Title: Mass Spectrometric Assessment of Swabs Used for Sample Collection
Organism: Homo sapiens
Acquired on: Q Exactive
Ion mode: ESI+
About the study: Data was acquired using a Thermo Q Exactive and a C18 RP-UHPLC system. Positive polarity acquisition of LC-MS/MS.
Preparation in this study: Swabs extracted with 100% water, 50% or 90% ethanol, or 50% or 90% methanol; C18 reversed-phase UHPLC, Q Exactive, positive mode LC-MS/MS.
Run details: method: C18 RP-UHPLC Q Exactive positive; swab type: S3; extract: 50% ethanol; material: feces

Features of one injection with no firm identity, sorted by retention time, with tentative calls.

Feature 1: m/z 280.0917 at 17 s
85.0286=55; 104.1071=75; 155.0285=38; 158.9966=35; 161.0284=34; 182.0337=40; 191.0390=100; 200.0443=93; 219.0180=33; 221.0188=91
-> Ion formula probably C8H20NNaO6P+.
Assigned peaks: 85.0286 C4H5O2+; 104.1071 C5H14NO+; 221.0188 C5H11NaO6P+ (C3H9N lost)

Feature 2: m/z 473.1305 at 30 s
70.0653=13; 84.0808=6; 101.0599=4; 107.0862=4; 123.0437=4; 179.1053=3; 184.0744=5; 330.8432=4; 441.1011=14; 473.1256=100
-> By mass alone: 107.0862 C8H11+, 101.0599 C5H9O2+, 84.0808 C5H10N+, 70.0653 C4H8N+.

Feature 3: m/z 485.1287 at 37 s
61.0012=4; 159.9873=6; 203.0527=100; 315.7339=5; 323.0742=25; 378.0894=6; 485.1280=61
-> Likely formula C19H26O13 ([M+Na]+, ion C19H26NaO13+). A better scan would help confirm this.
Chance of each structure for C19H26O13 [M+Na]+: O=C(OCC1OC(OC2(CO)OC(CO)C(O)C2O)C(O)C(O)C1O)c1ccccc1O 7%; O=C(OCC1OC(OC2(CO)OC(CO)C(O)C2O)C(O)C(O)C1O)c1ccc(O)cc1 4%; other 89%
Assigned peaks: 203.0527 C6H12NaO6+; 323.0742 C13H16NaO8+; 485.1280 precursor

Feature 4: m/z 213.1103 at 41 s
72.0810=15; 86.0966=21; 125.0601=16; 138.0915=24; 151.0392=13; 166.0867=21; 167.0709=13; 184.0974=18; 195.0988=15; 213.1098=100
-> By mass alone: 167.0709 C9H11O3+, 138.0915 C8H12NO+, 72.0810 C4H10N+.

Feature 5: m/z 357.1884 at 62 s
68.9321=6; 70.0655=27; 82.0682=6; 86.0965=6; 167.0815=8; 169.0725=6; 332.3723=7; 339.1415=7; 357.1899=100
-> By mass alone: 86.0965 C5H12N+, 70.0655 C4H8N+.

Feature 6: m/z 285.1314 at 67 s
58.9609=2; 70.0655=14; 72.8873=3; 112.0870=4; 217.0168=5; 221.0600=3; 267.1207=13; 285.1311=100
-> Losses from the precursor: H2O to 267.1207. By mass alone: 112.0870 C5H10N3+, 70.0655 C4H8N+.

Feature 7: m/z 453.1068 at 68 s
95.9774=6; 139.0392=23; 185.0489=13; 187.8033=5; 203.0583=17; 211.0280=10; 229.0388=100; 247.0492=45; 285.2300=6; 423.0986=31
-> By mass alone: 139.0392 C7H7O3+. Tentative formulas, best first: C18H21N4O8S+, score 0.34.

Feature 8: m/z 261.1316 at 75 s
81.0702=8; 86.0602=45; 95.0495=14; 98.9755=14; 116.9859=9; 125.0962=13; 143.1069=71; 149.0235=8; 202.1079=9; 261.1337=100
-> By mass alone: 143.1069 C8H15O2+, 125.0962 C8H13O+, 95.0495 C6H7O+, 86.0602 C4H8NO+, 81.0702 C6H9+.
